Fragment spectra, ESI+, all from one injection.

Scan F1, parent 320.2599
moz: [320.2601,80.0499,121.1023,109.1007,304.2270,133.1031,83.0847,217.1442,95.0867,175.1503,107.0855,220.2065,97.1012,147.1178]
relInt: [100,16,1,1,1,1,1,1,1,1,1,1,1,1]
label: ["C20H34NO2+ precursor","C5H6N+","C9H13+","C8H13+","C19H30NO2+ (CH4 lost)","C10H13+",null,null,"C7H11+","C13H19+","C8H11+","C15H26N+","C7H13+","C11H15+"]
-> Tentatively 15-pyridin-1-ium-1-ylpentadecanoic acid, O=C(O)CCCCCCCCCCCCCC[n+]1ccccc1 or a related isomer (C20H34NO2, [M]+). (p = 0.61). tR 4.9 min.
Ranked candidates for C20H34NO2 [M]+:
- 15-pyridin-1-ium-1-ylpentadecanoic acid, O=C(O)CCCCCCCCCCCCCC[n+]1ccccc1 61%
- not listed 39%

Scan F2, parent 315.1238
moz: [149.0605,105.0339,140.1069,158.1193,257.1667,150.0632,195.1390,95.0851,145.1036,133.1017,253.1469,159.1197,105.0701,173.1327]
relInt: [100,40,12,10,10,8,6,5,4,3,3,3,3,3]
label: ["C9H9O2+ (piece *CCOC(=O)c1ccccc1)","C7H5O+ benzoyl",null,null,null,null,null,"C7H11+",null,null,null,null,null,null]
-> [M+H]+ of C18H18O5, probably Diethylene glycol dibenzoate, O=C(OCCOCCOC(=O)c1ccccc1)c1ccccc1. Likely class: Benzene and substituted derivatives. (p = 0.79). tR 5.0 min.
Ranked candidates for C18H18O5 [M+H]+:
- Diethylene glycol dibenzoate, O=C(OCCOCCOC(=O)c1ccccc1)c1ccccc1 79%
- not listed 21%

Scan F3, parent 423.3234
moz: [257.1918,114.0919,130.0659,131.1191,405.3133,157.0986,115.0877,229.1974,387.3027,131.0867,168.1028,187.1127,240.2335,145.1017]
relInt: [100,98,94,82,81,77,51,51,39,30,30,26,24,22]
label: [null,"C6H12NO+","C9H8N+","C6H15N2O+","C24H41N2O3+ (H2O lost)","C7H13N2O2+","C5H11N2O+","C17H25+","C24H39N2O2+ (2 H2O lost)","C10H11+","C9H14NO2+","C13H15O+","C15H30NO+","C11H13+"]
-> Ion C24H43N2O4+, likely [M+H]+ of C24H42N2O4; structure open. (p = 0.85). tR 5.1 min.

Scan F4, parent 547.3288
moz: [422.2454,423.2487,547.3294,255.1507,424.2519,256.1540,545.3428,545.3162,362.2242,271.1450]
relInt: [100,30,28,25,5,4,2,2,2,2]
label: ["C25H32N3O3+",null,"C32H43N4O4+ precursor","C16H19N2O+",null,null,null,null,null,null]
-> Ion C32H43N4O4+, likely [M+H]+ of C32H42N4O4; structure open. Likely class: Tetrapyrroles and derivatives. (p = 0.80). tR 5.1 min.

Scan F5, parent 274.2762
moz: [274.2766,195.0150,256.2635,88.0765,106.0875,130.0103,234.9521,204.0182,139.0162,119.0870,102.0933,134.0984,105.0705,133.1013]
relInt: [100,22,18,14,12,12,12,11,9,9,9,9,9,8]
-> Tentative composition C16H36NO2+. tR 5.3 min.

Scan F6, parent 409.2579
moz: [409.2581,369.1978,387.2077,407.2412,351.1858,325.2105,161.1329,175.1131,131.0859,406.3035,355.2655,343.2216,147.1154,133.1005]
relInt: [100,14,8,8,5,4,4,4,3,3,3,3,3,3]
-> Low-mass fragments fit 161.1329 C12H17+, 131.0859 C10H11+. tR 5.3 min.

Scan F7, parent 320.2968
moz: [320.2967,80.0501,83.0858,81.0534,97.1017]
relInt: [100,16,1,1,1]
label: ["C21H38NO+ precursor","C5H6N+","C6H11+",null,null]
-> Ion C21H38NO+, likely [M]+ of C21H38NO; structure open. Likely class: Pyridines and derivatives. (p = 0.84). tR 5.3 min.
Ranked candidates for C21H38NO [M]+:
- 16-pyridin-1-ium-1-ylhexadecan-1-ol, OCCCCCCCCCCCCCCCC[n+]1ccccc1 16%
- not listed 84%

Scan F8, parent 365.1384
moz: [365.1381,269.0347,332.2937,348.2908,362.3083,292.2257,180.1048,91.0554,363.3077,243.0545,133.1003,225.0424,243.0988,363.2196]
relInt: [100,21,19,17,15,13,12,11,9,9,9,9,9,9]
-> Ion formula C20H22NaO5+; adduct and structure open. This ion alone may not settle the call. tR 5.3 min.

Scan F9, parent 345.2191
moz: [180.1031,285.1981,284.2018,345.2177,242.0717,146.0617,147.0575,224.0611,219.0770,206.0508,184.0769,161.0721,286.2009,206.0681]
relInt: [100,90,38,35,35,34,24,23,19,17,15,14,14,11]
label: ["C10H14NO2+","C18H25N2O+ (C2H4O2 lost)","C19H26NO+ (CH3NO2 lost)","C20H29N2O3+ precursor",null,"C9H8NO+",null,null,"C11H11N2O3+",null,"C12H10NO+","C9H9N2O+",null,null]
-> Ion C20H29N2O3+, likely [M+H]+ of C20H28N2O3; structure open. A better scan would help confirm this. (p = 0.80). tR 5.4 min.

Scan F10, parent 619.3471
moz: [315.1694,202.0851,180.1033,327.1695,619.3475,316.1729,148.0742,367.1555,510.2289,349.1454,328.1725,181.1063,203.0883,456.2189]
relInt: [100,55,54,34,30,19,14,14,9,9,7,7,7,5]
label: [null,"C10H13NNaO2+","C10H14NO2+",null,"C33H48N4NaO6+ precursor",null,"C7H11NNaO+",null,null,null,null,null,null,null]
-> [M+Na]+ of C33H48N4O6, probably Stercobilinogen, CCC1C(=O)NC(Cc2[nH]c(Cc3[nH]c(CC4NC(=O)C(C)C4CC)c(C)c3CCC(=O)O)c(CCC(=O)O)c2C)C1C. (p = 0.72). tR 5.4 min.
Ranked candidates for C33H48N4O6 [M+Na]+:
- Stercobilinogen, CCC1C(=O)NC(Cc2[nH]c(Cc3[nH]c(CC4NC(=O)C(C)C4CC)c(C)c3CCC(=O)O)c(CCC(=O)O)c2C)C1C 72%
- not listed 28%

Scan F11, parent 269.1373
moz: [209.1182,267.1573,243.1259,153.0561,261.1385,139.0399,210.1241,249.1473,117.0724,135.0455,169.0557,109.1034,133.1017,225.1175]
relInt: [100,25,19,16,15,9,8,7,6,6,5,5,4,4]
label: ["C12H17O3+ (C2H4O2 lost)",null,"C12H19O5+ (C2H2 lost)","C8H9O3+",null,"C7H7O3+",null,null,null,"C8H7O2+",null,null,"C10H13+",null]
-> Tentative composition C14H21O5+. A better scan would help confirm this. (p = 0.54). tR 5.4 min.
Ranked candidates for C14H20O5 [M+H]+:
- CCCCCc1oc(CCC(=O)O)c(C(=O)O)c1C 28%
- not listed 72%

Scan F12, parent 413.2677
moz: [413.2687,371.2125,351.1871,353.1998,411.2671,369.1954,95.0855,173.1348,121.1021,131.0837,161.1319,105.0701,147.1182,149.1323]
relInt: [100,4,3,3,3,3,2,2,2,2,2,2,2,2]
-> Tentative composition C24H38NaO4+. A better scan would help confirm this. tR 5.6 min.

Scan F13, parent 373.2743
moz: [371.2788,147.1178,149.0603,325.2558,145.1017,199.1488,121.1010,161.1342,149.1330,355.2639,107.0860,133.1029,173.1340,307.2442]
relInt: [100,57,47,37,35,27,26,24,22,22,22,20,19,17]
label: [null,"C11H15+","C9H9O2+","C23H33O+ (CH4O2 lost)","C11H13+","C15H19+","C9H13+","C12H17+","C11H17+","C24H35O2+ (H2O lost)","C8H11+","C10H13+","C13H17+","C23H31+ (CH6O3 lost)"]
-> Tentative composition C24H37O3+. (p = 0.56). tR 5.7 min.

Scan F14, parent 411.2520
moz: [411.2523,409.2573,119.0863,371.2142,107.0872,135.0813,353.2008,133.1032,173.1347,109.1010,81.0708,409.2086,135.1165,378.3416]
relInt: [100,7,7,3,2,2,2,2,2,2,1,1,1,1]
label: ["C24H36NaO4+ precursor",null,"C9H11+",null,"C8H11+","C9H11O+",null,null,"C13H17+","C8H13+","C6H9+",null,"C10H15+",null]
-> Ion C24H36NaO4+, likely [M+Na]+ of C24H36O4; structure open. Likely class: Steroids and steroid derivatives. A better scan would help confirm this. (p = 0.89). tR 5.7 min.
Ranked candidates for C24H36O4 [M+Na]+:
- 3,12-Diketocholanic acid, CC(CCC(=O)O)C1CCC2C3CCC4CC(=O)CCC4(C)C3CC(=O)C12C 33%
- 3,7-Diketocholanic acid, CC(CCC(=O)O)C1CCC2C3C(=O)CC4CC(=O)CCC4(C)C3CCC12C 4%
- not listed 63%

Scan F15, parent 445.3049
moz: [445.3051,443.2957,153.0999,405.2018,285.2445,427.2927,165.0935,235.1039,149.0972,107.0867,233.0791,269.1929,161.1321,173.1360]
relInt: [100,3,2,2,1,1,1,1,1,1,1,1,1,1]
label: ["C24H42N2NaO4+ precursor",null,"C6H14N2NaO+",null,"C17H33O3+","C24H40N2NaO3+ (H2O lost)",null,null,"C10H13O+","C8H11+","C11H14NaO4+",null,null,null]
-> Tentative composition C24H42N2NaO4+. This ion alone may not settle the call. (p = 0.88). tR 5.8 min.

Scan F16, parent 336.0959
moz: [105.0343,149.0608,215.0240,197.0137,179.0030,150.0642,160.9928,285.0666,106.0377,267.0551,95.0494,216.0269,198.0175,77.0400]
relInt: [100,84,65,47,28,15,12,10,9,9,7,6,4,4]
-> Reads as calcium adduct ion (CaC11H22NO8+). (p = 0.53). tR 6.0 min.

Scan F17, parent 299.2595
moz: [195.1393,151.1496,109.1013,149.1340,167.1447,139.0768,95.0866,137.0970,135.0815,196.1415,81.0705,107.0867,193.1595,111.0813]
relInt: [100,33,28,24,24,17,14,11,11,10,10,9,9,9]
label: [null,"C11H19+","C8H13+","C11H17+","C11H19O+","C8H11O2+","C7H11+","C9H13O+","C9H11O+",null,"C6H9+","C8H11+",null,"C7H11O+"]
-> Ion C18H35O3+, likely [M+H]+ of C18H34O3; structure open. (p = 0.72). tR 6.2 min.

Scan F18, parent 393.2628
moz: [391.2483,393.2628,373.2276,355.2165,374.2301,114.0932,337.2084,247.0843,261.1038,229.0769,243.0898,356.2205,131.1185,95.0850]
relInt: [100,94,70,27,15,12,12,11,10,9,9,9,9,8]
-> Low-mass fragments fit 114.0932 C6H12NO+. tR 6.2 min.

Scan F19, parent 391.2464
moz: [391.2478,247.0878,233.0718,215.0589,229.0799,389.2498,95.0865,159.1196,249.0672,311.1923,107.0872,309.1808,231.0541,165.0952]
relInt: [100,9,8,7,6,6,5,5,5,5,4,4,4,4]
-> Tentative composition C21H36NaO5+. This ion alone may not settle the call. tR 6.3 min.

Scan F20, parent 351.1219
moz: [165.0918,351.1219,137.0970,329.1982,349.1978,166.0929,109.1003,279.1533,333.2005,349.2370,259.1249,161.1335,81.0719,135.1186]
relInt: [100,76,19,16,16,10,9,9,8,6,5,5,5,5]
label: ["C10H13O2+","C19H20NaO5+ precursor","C9H13O+",null,null,null,null,null,null,null,null,"C12H17+",null,"C10H15+"]
-> [M+Na]+ of C19H20O5; best candidate, uncertain: 2-(2-benzoyloxyethoxy)ethyl 4-methylbenzoate, Cc1ccc(C(=O)OCCOCCOC(=O)c2ccccc2)cc1. Likely class: Benzene and substituted derivatives. This ion alone may not settle the call. (p = 0.55). tR 6.4 min.

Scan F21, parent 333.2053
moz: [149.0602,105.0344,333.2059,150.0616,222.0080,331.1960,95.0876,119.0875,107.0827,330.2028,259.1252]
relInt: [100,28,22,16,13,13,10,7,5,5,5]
label: ["C9H9O2+","C7H5O+","C18H30NaO4+ precursor",null,null,null,null,null,null,null,null]
-> Tentative composition C18H30NaO4+. This ion alone may not settle the call. (p = 0.74). tR 6.4 min.

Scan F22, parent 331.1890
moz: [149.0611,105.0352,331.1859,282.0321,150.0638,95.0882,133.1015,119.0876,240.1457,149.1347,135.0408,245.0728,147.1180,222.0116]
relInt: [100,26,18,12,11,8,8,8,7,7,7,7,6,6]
label: ["C9H9O2+","C7H5O+","C18H28NaO4+ precursor",null,null,null,"C10H13+",null,null,null,null,null,"C11H15+",null]
-> Tentative composition C18H28NaO4+. (p = 0.55). tR 6.4 min.

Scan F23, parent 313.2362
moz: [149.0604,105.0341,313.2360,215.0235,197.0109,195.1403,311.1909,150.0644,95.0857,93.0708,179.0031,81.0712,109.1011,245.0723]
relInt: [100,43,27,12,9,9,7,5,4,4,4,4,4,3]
label: ["C9H9O2+","C7H5O+","C18H33O4+ precursor",null,null,"C12H19O2+",null,null,"C7H11+","C7H9+",null,"C6H9+",null,null]
-> Tentative composition C18H33O4+. This spectrum alone may not be enough to confirm it. (p = 0.55). tR 6.6 min.

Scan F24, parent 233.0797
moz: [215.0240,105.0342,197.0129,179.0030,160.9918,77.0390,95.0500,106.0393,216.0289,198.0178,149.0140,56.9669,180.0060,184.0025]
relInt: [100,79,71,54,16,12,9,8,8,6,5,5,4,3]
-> Tentative composition C11H14NaO4+. This spectrum alone may not be enough to confirm it. Some main peaks are unassigned, so the spectrum may be mixed. tR 6.6 min.

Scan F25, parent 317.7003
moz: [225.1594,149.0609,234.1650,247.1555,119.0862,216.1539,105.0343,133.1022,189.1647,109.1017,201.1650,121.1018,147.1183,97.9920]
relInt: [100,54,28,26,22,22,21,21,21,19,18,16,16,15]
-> Low-mass fragments fit 109.1017 C8H13+. tR 6.7 min.

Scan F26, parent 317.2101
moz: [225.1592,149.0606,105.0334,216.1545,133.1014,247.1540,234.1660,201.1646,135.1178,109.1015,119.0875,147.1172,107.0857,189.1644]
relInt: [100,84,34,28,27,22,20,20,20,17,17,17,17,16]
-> Low-mass fragments fit 147.1172 C11H15+, 135.1178 C10H15+, 133.1014 C10H13+, 109.1015 C8H13+, 107.0857 C8H11+. tR 6.7 min.

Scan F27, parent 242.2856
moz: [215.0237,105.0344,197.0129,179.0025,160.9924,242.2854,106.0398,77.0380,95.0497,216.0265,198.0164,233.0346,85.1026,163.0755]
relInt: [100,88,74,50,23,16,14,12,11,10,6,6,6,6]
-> Ion formula C16H36N+; adduct and structure open. A better scan would help confirm this. Some main peaks are unassigned, so the spectrum may be mixed. tR 6.8 min.

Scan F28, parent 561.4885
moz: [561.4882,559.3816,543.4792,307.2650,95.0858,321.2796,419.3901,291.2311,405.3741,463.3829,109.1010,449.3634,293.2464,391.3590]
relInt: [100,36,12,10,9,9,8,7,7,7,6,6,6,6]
label: ["C36H65O4+ precursor",null,"C36H63O3+ (H2O lost)","C20H35O2+","C7H11+","C21H37O2+","C28H51O2+",null,"C27H49O2+","C29H51O4+ (C7H14 lost)","C8H13+","C28H49O4+",null,"C26H47O2+"]
-> Ion formula C36H65O4+; adduct and structure open. Likely class: Fatty Acyls. (p = 1.00). tR 6.9 min.

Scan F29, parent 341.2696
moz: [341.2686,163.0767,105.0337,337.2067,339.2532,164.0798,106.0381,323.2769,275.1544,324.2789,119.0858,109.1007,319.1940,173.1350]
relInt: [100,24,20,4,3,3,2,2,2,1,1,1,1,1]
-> Ranked ion formulas (unconfirmed): C20H37O4+ (45% of fragment height). Top candidate: [M+H]+ of C20H36O4. Assuming C20H37O4+: peaks explained: 163.0767 C10H11O2+, 119.0858 C9H11+, 109.1007 C8H13+, 105.0337 C7H5O+. tR 6.9 min.

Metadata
Organism: Homo sapiens
Instrument: impact
Study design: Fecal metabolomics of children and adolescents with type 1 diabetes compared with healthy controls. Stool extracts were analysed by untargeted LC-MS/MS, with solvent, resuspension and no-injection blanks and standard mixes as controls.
This injection: clinical group: healthy; method: C18 reverse phase, positive ESI, Bruker Maxis Impact; material: feces; extract: methanol-water (1:1)
Data set: SEED Grants - - Fecal
